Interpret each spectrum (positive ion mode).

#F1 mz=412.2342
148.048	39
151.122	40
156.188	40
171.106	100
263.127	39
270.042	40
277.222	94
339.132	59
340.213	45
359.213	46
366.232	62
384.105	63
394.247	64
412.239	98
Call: Precursor loses CH2O2 to 366.232. No formula scored well. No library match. Eluted at 16.6 min.

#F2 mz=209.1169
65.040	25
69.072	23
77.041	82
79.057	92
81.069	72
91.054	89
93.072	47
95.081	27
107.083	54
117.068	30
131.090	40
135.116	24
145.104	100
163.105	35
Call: Ion C12H17O3+, likely [M+H]+ of C12H16O3; structure open. Much of the strong signal is not assigned to this ion. Eluted at 16.8 min.

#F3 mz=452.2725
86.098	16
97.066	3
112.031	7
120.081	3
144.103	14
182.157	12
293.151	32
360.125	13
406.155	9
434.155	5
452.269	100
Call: By mass alone: 144.103 C7H14NO2+, 120.081 C8H10N+, 97.066 C6H9O+. No formula scored well. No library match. Eluted at 16.7 min.

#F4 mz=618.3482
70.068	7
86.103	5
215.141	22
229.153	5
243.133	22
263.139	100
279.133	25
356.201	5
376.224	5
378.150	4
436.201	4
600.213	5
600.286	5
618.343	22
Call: Ion formula probably C31H48N5O8+. Eluted at 16.9 min.
Peak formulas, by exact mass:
618.343 precursor
376.224 C20H30N3O4+
356.201 C13H30N3O8+
279.133 C14H19N2O4+
263.139 C14H19N2O3+
215.141 C13H17N3+•
Structure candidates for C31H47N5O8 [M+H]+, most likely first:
CC(C)CC(NC(=O)C(N)CCC(=O)O)C(=O)NC(CC(C)C)C(=O)N1CCCC1C(=O)NC(Cc1ccccc1)C(=O)O (in silico) (0.10)
CCC(C)C(NC(=O)C(N)CCC(=O)O)C(=O)NC(CC(C)C)C(=O)N1CCCC1C(=O)NC(Cc1ccccc1)C(=O)O (in silico) (0.05)
something else (0.85)

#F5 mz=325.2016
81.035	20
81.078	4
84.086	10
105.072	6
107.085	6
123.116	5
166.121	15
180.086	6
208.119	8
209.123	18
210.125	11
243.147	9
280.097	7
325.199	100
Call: Ion formula probably C18H29O5+. This spectrum alone may not be enough to confirm it. Eluted at 16.6 min.

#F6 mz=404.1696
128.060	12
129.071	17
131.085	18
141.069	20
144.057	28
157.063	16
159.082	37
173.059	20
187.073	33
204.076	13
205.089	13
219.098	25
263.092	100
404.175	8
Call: By mass alone: 129.071 C10H9+. No formula scored well. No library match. Eluted at 16.8 min.

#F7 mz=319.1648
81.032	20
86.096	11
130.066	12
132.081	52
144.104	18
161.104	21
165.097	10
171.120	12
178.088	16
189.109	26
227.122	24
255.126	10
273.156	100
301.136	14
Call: By mass alone: 132.081 C9H10N+, 130.066 C9H8N+, 86.096 C5H12N+. No formula scored well. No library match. Eluted at 16.7 min.

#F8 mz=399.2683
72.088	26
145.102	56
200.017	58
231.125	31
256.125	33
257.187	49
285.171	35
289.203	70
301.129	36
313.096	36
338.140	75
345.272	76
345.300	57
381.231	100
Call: By mass alone: 145.102 C11H13+. No formula scored well. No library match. Eluted at 16.8 min.

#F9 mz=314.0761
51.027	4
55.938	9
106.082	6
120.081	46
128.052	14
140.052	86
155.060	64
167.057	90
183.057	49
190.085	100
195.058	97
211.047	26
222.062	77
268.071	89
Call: Precursor loses CH2O2 to 268.071. By mass alone: 120.081 C8H10N+. Commonly read as 120.081 (phenylalanine immonium), though other structures fit. No formula scored well. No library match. Eluted at 16.8 min.

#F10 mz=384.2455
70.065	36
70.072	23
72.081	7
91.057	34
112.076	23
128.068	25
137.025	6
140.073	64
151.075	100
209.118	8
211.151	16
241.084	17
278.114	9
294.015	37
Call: By mass alone: 72.081 C4H10N+, 70.065 C4H8N+. Commonly read as 70.065 (proline immonium), though other structures fit. No formula scored well. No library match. Eluted at 16.7 min.

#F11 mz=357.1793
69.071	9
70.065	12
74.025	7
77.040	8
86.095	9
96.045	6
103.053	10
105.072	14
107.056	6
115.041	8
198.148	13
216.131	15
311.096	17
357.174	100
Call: By mass alone: 96.045 C5H6NO+, 70.065 C4H8N+, 69.071 C5H9+. Commonly read as 70.065 (proline immonium), though other structures fit. No formula scored well. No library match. Eluted at 16.8 min.

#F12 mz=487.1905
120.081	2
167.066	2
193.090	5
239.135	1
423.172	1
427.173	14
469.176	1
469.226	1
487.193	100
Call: Precursor loses C2H4O2 to 427.173. By mass alone: 120.081 C8H10N+. Formula candidates: C19H32N2NaO11+ (87% of fragment height). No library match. Eluted at 16.7 min.

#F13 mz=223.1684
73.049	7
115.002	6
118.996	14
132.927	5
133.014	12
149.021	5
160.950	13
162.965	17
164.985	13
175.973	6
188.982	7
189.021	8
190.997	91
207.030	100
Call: Ion formula probably C14H23O2+. This spectrum alone may not be enough to confirm it. Much of the strong signal is not assigned to this ion. Eluted at 16.7 min.

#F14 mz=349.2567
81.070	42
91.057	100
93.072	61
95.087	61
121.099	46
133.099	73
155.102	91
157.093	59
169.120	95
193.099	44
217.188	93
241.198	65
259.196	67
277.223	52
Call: By mass alone: 95.087 C7H11+, 81.070 C6H9+. No formula scored well. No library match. Eluted at 16.7 min.

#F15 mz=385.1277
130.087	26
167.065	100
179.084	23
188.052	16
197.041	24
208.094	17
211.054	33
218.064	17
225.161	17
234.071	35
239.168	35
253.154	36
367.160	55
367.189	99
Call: By mass alone: 130.087 C6H12NO2+. No formula scored well. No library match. Eluted at 16.8 min.

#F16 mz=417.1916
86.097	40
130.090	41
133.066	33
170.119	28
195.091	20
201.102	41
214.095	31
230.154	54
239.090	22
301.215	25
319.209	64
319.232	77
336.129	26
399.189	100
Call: By mass alone: 170.119 C9H16NO2+, 86.097 C5H12N+. Commonly read as 86.097 (leucine or isoleucine immonium), though other structures fit. No formula scored well. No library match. Eluted at 16.6 min.

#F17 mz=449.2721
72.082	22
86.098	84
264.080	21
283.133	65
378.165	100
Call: Ion formula probably C21H38N4NaO5+. This ion alone may not settle the call. Eluted at 16.7 min.

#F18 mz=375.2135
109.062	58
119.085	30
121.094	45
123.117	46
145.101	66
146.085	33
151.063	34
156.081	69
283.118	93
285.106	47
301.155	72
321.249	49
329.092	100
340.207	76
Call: By mass alone: 156.081 C11H10N+, 145.101 C11H13+, 123.117 C9H15+, 119.085 C9H11+. No formula scored well. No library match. Eluted at 16.8 min.

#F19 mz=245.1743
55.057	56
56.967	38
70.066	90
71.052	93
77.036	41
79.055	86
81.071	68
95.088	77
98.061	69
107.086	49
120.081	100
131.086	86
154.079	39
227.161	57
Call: By mass alone: 120.081 C8H10N+, 81.071 C6H9+. Commonly read as 120.081 (phenylalanine immonium), though other structures fit. No formula scored well. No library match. Eluted at 16.7 min.

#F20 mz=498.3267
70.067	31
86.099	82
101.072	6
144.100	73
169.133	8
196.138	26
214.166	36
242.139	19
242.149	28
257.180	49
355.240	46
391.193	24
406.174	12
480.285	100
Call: Ion C24H44N5O6+, likely [M+H]+ of C24H43N5O6; structure open. Eluted at 16.7 min.

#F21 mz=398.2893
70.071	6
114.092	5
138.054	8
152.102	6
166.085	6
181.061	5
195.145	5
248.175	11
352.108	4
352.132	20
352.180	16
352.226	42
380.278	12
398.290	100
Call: Precursor loses H2O to 380.278. No formula scored well. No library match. Eluted at 16.8 min.

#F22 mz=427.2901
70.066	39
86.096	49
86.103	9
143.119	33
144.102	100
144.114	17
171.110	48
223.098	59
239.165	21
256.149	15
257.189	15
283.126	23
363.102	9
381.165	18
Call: Ion formula probably C21H39N4O5+. Eluted at 16.7 min.
Peak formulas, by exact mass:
257.189 C18H25O+
239.165 C14H23O3+
144.102 C7H14NO2+
86.096 C5H12N+
70.066 C4H8N+
Structure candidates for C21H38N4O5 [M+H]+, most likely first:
CCOC(=O)C1CCCN1C(=O)C(CC(C)C)NC(=O)CNC(=O)C(N)C(C)CC (in silico) (0.21)
something else (0.79)

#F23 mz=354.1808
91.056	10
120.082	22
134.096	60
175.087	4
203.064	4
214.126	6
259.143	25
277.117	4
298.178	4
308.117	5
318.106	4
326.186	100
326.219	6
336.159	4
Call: Precursor loses CO to 326.186. By mass alone: 120.082 C8H10N+. Commonly read as 120.082 (phenylalanine immonium), though other structures fit. No formula scored well. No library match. Eluted at 16.7 min.

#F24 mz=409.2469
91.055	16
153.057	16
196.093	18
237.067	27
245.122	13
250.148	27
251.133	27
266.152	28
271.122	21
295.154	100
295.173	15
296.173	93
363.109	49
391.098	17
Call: Ion formula probably C19H35N3NaO5+. What was isolated is the M+1 isotope of that ion. Eluted at 16.9 min.

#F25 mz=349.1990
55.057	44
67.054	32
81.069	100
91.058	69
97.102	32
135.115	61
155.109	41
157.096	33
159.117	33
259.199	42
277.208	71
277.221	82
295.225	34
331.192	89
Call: By mass alone: 159.117 C12H15+, 97.102 C7H13+. No formula scored well. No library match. Eluted at 16.7 min.

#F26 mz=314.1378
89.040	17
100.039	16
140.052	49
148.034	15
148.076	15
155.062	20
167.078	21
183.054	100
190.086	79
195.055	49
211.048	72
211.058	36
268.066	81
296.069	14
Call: Ion formula probably C18H20NO4+. Much of the strong signal is not assigned to this ion. Eluted at 16.8 min.

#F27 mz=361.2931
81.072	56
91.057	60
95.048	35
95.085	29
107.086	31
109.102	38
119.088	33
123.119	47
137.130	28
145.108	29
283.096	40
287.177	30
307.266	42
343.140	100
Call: Ion formula probably C20H41O5+. Much of the strong signal is not assigned to this ion. Eluted at 16.7 min.

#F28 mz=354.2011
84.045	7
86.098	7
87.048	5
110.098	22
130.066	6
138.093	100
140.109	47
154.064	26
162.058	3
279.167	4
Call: By mass alone: 130.066 C9H8N+, 110.098 C7H12N+, 84.045 C4H6NO+. No formula scored well. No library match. Eluted at 16.9 min.

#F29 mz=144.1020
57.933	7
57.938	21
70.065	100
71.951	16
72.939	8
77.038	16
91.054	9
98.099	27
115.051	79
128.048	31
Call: Ion formula probably C7H14NO2+. Eluted at 16.8 min.

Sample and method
Source given for the study: vinegar
Mass spectrometer: Agilent 5977B,  TripleTOF5600
Material: commercial vinegar
Study: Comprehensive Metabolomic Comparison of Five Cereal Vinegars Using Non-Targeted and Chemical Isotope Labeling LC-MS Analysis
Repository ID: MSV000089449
